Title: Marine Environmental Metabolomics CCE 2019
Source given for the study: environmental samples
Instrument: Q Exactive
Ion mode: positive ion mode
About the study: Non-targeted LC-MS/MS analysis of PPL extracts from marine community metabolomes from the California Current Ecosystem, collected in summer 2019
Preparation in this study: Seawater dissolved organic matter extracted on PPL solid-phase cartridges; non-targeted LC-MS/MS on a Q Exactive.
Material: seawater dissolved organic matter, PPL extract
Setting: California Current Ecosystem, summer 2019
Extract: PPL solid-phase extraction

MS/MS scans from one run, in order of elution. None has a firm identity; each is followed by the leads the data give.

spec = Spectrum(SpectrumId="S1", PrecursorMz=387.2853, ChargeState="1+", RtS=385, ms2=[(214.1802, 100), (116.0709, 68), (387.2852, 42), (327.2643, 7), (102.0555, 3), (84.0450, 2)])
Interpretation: Likely formula C20H38N2O5 ([M+H]+, ion C20H39N2O5+).
Fragment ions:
m/z 387.2852 precursor
m/z 327.2643 C18H35N2O3+ loss of C2H4O2
m/z 214.1802 C12H24NO2+
m/z 116.0709 C5H10NO2+

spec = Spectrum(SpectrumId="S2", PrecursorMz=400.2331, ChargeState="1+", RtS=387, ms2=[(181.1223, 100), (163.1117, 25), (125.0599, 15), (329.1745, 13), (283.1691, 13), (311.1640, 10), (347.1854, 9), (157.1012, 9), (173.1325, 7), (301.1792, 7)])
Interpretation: Likely formula C20H30O7 ([M+NH4]+, ion C20H34NO7+). This scan alone may not settle the call.
Fragment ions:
m/z 347.1854 C20H27O5+ loss of 2 H2O + NH3
m/z 181.1223 C11H17O2+
m/z 173.1325 C13H17+
m/z 163.1117 C11H15O+
m/z 157.1012 C12H13+
m/z 125.0599 C7H9O2+

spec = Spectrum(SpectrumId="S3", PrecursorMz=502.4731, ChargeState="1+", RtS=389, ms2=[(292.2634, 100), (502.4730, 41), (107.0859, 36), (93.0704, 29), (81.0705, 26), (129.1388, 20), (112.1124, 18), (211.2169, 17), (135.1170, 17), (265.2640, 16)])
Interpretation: Ion formula probably C32H60N3O+.
Fragment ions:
m/z 502.4730 precursor
m/z 292.2634 C19H34NO+
m/z 265.2640 C17H33N2+
m/z 211.2169 C13H27N2+
m/z 135.1170 C10H15+
m/z 129.1388 C7H17N2+
m/z 112.1124 C7H14N+
m/z 107.0859 C8H11+
m/z 93.0704 C7H9+
m/z 81.0705 C6H9+

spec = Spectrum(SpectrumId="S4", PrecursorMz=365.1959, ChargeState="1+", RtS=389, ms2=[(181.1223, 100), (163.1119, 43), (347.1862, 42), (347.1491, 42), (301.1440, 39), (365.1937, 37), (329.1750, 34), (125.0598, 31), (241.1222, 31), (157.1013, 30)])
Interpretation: Likely formula C20H28O6 ([M+H]+, ion C20H29O6+).
Fragment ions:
m/z 365.1937 precursor
m/z 347.1862 C20H27O5+ loss of H2O
m/z 329.1750 C20H25O4+ loss of 2 H2O
m/z 301.1440 C18H21O4+ loss of C2H8O2
m/z 181.1223 C11H17O2+
m/z 163.1119 C11H15O+
m/z 157.1013 C12H13+
m/z 125.0598 C7H9O2+

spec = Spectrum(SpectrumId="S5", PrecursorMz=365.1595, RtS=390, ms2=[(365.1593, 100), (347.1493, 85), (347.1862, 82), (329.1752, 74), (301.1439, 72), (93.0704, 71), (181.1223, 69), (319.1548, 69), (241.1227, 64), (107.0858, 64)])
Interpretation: Likely formula C19H24O7 ([M+H]+, ion C19H25O7+).
Fragment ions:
m/z 365.1593 precursor
m/z 347.1493 C19H23O6+ loss of H2O
m/z 319.1548 C18H23O5+ loss of CH2O2
m/z 301.1439 C18H21O4+ loss of CH2O2 + H2O
m/z 241.1227 C16H17O2+
m/z 181.1223 C11H17O2+
m/z 107.0858 C8H11+
m/z 93.0704 C7H9+

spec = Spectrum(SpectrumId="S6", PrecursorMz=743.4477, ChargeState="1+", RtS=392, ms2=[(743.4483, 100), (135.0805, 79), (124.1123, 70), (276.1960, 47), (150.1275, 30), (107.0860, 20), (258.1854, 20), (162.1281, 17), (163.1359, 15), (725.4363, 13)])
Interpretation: Formula candidates: C41H63N2O10+, score 0.56. The first would be C41H62N2O10 as [M+H]+. If C41H63N2O10+: fragments: 276.1960 C17H26NO2+, 258.1854 C17H24NO+, 162.1281 C11H16N+, 150.1275 C10H16N+, 135.0805 C9H11O+, 124.1123 C8H14N+, 107.0860 C8H11+.

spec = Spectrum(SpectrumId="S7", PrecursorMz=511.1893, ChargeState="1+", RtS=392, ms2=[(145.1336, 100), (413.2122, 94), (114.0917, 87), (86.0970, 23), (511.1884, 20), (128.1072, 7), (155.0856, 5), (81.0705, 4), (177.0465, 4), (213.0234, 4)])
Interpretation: Low-mass fragments fit 145.1336 C7H17N2O+, 128.1072 C7H14NO+, 114.0917 C6H12NO+, 86.0970 C5H12N+. Often a marker: 86.0970 (leucine or isoleucine immonium); isomers are possible.

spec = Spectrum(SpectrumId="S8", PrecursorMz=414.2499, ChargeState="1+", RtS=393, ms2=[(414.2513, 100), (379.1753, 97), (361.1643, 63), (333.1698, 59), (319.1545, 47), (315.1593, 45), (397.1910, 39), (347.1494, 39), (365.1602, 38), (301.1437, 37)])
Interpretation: Unassigned.

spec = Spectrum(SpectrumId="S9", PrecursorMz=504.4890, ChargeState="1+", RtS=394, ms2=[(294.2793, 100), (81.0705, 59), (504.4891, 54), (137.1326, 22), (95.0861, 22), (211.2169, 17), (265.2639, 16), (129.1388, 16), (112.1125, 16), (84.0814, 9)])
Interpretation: Ion formula probably C32H62N3O+. This ion alone may not settle the call.
Fragment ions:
m/z 504.4891 precursor
m/z 294.2793 C19H36NO+
m/z 265.2639 C17H33N2+
m/z 211.2169 C13H27N2+
m/z 137.1326 C10H17+
m/z 129.1388 C7H17N2+
m/z 112.1125 C7H14N+
m/z 95.0861 C7H11+
m/z 84.0814 C5H10N+
m/z 81.0705 C6H9+

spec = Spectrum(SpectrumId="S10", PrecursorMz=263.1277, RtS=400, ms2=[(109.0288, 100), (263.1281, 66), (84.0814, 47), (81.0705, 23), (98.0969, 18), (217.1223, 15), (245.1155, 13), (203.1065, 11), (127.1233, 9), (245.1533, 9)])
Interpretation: Losses from the precursor: CH2O2 to 217.1223, C2H4O2 to 203.1065. Low-mass fragments fit 127.1233 C7H15N2+, 109.0288 C6H5O2+, 98.0969 C6H12N+, 84.0814 C5H10N+, 81.0705 C6H9+. Often a marker: 84.0814 (lysine or pipecolate immonium); isomers are possible.

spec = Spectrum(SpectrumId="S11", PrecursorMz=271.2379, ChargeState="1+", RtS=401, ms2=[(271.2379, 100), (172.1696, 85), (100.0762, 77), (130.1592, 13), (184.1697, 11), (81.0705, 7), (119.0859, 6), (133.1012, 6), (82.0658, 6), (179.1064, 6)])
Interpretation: Likely formula C15H30N2O2 ([M+H]+, ion C15H31N2O2+).
Fragment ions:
m/z 271.2379 precursor
m/z 184.1697 C11H22NO+ loss of C4H9NO
m/z 172.1696 C10H22NO+ loss of C5H9NO
m/z 133.1012 C10H13+
m/z 130.1592 C8H20N+
m/z 119.0859 C9H11+
m/z 100.0762 C5H10NO+
m/z 82.0658 C5H8N+
m/z 81.0705 C6H9+

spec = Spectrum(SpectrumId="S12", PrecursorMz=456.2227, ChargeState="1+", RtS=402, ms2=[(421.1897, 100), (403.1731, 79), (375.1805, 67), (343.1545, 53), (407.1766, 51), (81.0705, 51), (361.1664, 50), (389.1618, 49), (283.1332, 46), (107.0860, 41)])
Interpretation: Composition C22H34NO9+; not identified further.
Fragment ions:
m/z 389.1618 C21H25O7+ loss of CH9NO2
m/z 375.1805 C21H27O6+ loss of CH7NO3
m/z 361.1664 C20H25O6+ loss of C2H9NO3
m/z 343.1545 C20H23O5+
m/z 107.0860 C8H11+
m/z 81.0705 C6H9+

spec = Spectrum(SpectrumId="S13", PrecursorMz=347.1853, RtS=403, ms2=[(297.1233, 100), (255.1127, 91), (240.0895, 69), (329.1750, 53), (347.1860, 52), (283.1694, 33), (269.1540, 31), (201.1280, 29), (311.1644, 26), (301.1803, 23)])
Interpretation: Composition C20H27O5+; not identified further.
Fragment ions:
m/z 347.1860 precursor
m/z 329.1750 C20H25O4+ loss of H2O
m/z 311.1644 C20H23O3+ loss of 2 H2O
m/z 301.1803 C19H25O3+ loss of CH2O2
m/z 283.1694 C19H23O2+ loss of CH2O2 + H2O
m/z 269.1540 C18H21O2+ loss of C2H6O3
m/z 201.1280 C14H17O+

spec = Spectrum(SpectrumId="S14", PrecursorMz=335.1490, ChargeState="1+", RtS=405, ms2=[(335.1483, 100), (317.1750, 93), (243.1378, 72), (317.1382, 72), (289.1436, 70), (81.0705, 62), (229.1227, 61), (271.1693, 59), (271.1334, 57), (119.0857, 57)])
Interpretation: Likely formula C18H22O6 ([M+H]+, ion C18H23O6+).
Fragment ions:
m/z 335.1483 precursor
m/z 289.1436 C17H21O4+ loss of CH2O2
m/z 271.1334 C17H19O3+ loss of CH2O2 + H2O
m/z 243.1378 C16H19O2+ loss of C2H4O4
m/z 229.1227 C15H17O2+
m/z 119.0857 C9H11+
m/z 81.0705 C6H9+

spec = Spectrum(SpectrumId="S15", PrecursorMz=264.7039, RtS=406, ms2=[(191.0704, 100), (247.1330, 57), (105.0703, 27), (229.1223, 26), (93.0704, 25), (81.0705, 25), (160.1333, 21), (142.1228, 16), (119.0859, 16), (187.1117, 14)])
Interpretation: Unassigned.

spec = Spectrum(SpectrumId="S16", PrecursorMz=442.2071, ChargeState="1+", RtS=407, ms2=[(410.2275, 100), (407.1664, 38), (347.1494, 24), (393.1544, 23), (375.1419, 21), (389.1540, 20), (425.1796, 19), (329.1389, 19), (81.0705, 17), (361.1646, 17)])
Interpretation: Likely formula C21H28O9 ([M+NH4]+, ion C21H32NO9+).
Fragment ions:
m/z 393.1544 C20H25O8+ loss of CH7NO
m/z 361.1646 C20H25O6+ loss of CH7NO3
m/z 347.1494 C19H23O6+ loss of C2H9NO3
m/z 329.1389 C19H21O5+
m/z 81.0705 C6H9+

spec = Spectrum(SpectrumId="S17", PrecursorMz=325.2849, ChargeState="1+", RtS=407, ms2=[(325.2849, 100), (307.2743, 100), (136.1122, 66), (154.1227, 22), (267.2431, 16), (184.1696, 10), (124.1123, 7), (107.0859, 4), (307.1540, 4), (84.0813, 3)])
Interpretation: Likely formula C19H36N2O2 ([M+H]+, ion C19H37N2O2+).
Fragment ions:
m/z 325.2849 precursor
m/z 267.2431 C16H31N2O+ loss of C3H6O
m/z 184.1696 C11H22NO+
m/z 154.1227 C9H16NO+
m/z 136.1122 C9H14N+
m/z 124.1123 C8H14N+
m/z 107.0859 C8H11+

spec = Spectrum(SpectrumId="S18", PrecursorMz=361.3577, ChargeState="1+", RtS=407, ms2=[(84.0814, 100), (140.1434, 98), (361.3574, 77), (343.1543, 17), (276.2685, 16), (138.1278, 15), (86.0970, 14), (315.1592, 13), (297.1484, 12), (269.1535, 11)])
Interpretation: Likely formula C24H44N2 ([M+H]+, ion C24H45N2+).
Fragment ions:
m/z 361.3574 precursor
m/z 276.2685 C19H34N+ loss of C5H11N
m/z 140.1434 C9H18N+
m/z 138.1278 C9H16N+
m/z 86.0970 C5H12N+
m/z 84.0814 C5H10N+

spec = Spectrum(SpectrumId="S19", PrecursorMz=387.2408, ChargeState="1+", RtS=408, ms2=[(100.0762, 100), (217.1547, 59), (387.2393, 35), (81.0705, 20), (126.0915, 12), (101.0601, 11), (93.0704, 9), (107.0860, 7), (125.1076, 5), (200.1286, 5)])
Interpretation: Low-mass fragments fit 126.0915 C7H12NO+, 125.1076 C7H13N2+, 107.0860 C8H11+, 101.0601 C5H9O2+, 100.0762 C5H10NO+, 93.0704 C7H9+, 81.0705 C6H9+.

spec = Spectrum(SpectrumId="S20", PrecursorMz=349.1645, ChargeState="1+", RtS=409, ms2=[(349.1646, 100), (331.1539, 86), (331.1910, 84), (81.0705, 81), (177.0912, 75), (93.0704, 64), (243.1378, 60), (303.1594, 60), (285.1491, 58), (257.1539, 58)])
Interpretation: Composition C19H25O6+; not identified further.
Fragment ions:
m/z 349.1646 precursor
m/z 303.1594 C18H23O4+ loss of CH2O2
m/z 285.1491 C18H21O3+ loss of CH2O2 + H2O
m/z 257.1539 C17H21O2+ loss of C2H4O4
m/z 243.1378 C16H19O2+
m/z 177.0912 C11H13O2+
m/z 93.0704 C7H9+
m/z 81.0705 C6H9+
Chance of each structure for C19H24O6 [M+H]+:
Abyssomicin I, CC1CCC(=O)C2=C3OC4(C)C(C)CC3(OC2=O)C(C=CC1O)C4O 0.08
Abybetaomicin H, CC1CC(C)C(=O)C2=C3OC4C(C)CC3(OC2=O)C(CCC1=O)C4O 0.05
other 0.87

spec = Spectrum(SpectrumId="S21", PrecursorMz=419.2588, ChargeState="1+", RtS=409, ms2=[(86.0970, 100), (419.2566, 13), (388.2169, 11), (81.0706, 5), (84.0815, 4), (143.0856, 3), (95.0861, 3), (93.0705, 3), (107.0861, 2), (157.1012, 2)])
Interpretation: Losses from the precursor: CH5N to 388.2169. Low-mass fragments fit 86.0970 C5H12N+. Often a marker: 86.0970 (leucine or isoleucine immonium); isomers are possible.

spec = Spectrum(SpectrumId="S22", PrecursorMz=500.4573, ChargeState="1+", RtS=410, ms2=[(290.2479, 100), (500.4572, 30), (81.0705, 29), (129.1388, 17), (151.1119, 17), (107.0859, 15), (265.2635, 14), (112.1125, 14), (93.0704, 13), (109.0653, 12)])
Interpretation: Ion formula probably C32H58N3O+.
Fragment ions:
m/z 500.4572 precursor
m/z 290.2479 C19H32NO+
m/z 151.1119 C10H15O+
m/z 129.1388 C7H17N2+
m/z 112.1125 C7H14N+
m/z 109.0653 C7H9O+
m/z 107.0859 C8H11+
m/z 93.0704 C7H9+
m/z 81.0705 C6H9+

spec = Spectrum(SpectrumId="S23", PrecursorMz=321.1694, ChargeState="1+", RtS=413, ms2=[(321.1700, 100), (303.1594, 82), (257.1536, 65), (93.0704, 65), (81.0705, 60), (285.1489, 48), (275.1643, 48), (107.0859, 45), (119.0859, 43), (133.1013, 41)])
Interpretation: Likely formula C18H24O5 ([M+H]+, ion C18H25O5+).
Fragment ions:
m/z 321.1700 precursor
m/z 303.1594 C18H23O4+ loss of H2O
m/z 285.1489 C18H21O3+ loss of 2 H2O
m/z 275.1643 C17H23O3+ loss of CH2O2
m/z 257.1536 C17H21O2+ loss of CH2O2 + H2O
m/z 133.1013 C10H13+
m/z 119.0859 C9H11+
m/z 107.0859 C8H11+
m/z 93.0704 C7H9+
m/z 81.0705 C6H9+

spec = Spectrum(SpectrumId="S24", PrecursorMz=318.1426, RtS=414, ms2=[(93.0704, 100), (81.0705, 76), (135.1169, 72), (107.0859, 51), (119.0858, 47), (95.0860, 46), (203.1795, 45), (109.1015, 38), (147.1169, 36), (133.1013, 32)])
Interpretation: Likely formula C15H25BrO ([M+NH4]+, ion C15H29BrNO+).
Fragment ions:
m/z 147.1169 C11H15+
m/z 135.1169 C10H15+
m/z 133.1013 C10H13+
m/z 119.0858 C9H11+
m/z 109.1015 C8H13+
m/z 107.0859 C8H11+
m/z 95.0860 C7H11+
m/z 93.0704 C7H9+
m/z 81.0705 C6H9+

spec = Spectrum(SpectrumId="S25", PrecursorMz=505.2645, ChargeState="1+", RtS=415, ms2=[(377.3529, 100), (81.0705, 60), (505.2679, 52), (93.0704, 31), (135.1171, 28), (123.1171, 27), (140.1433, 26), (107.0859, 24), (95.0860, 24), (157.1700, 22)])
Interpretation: Low-mass fragments fit 157.1700 C9H21N2+, 140.1433 C9H18N+, 135.1171 C10H15+, 123.1171 C9H15+, 107.0859 C8H11+, 95.0860 C7H11+, 93.0704 C7H9+, 81.0705 C6H9+.

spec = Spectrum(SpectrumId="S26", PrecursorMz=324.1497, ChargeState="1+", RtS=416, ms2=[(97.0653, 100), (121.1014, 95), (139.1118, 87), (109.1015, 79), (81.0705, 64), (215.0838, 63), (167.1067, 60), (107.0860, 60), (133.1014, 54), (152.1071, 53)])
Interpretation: Low-mass fragments fit 133.1014 C10H13+, 121.1014 C9H13+, 109.1015 C8H13+, 107.0860 C8H11+, 97.0653 C6H9O+, 81.0705 C6H9+.

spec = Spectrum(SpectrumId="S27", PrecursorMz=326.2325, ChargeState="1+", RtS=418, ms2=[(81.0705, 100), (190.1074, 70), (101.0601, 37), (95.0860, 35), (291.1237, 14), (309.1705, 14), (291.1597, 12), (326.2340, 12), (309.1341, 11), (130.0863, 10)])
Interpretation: Likely formula C18H31NO4 ([M+H]+, ion C18H32NO4+).
Fragment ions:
m/z 326.2340 precursor
m/z 190.1074 C8H16NO4+
m/z 130.0863 C6H12NO2+
m/z 101.0601 C5H9O2+
m/z 95.0860 C7H11+
m/z 81.0705 C6H9+

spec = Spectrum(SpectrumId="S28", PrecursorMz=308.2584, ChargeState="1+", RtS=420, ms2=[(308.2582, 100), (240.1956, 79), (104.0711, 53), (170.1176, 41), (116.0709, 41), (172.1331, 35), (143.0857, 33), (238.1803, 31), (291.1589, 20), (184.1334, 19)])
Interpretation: Ion formula probably C19H34NO2+.
Fragment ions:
m/z 308.2582 precursor
m/z 240.1956 C14H26NO2+ loss of C5H8
m/z 238.1803 C14H24NO2+ loss of C5H10
m/z 184.1334 C10H18NO2+
m/z 172.1331 C9H18NO2+
m/z 170.1176 C9H16NO2+
m/z 143.0857 C11H11+
m/z 116.0709 C5H10NO2+
m/z 104.0711 C4H10NO2+

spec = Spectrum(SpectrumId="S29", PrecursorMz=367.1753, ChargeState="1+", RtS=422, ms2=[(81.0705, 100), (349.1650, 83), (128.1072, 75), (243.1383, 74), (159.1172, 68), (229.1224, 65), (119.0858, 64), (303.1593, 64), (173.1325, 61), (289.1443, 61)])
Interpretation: Likely formula C19H26O7 ([M+H]+, ion C19H27O7+).
Fragment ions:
m/z 349.1650 C19H25O6+ loss of H2O
m/z 303.1593 C18H23O4+ loss of CH2O2 + H2O
m/z 289.1443 C17H21O4+ loss of C2H6O3
m/z 243.1383 C16H19O2+
m/z 229.1224 C15H17O2+
m/z 173.1325 C13H17+
m/z 159.1172 C12H15+
m/z 119.0858 C9H11+
m/z 81.0705 C6H9+

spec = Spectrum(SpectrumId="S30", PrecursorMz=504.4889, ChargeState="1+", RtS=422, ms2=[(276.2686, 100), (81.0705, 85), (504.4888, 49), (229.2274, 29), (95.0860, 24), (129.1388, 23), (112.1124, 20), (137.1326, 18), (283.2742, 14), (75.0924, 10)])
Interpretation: Ion formula probably C32H62N3O+. This ion alone may not settle the call.
Fragment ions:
m/z 504.4888 precursor
m/z 276.2686 C19H34N+
m/z 229.2274 C13H29N2O+
m/z 137.1326 C10H17+
m/z 129.1388 C7H17N2+
m/z 112.1124 C7H14N+
m/z 95.0860 C7H11+
m/z 81.0705 C6H9+
m/z 75.0924 C3H11N2+
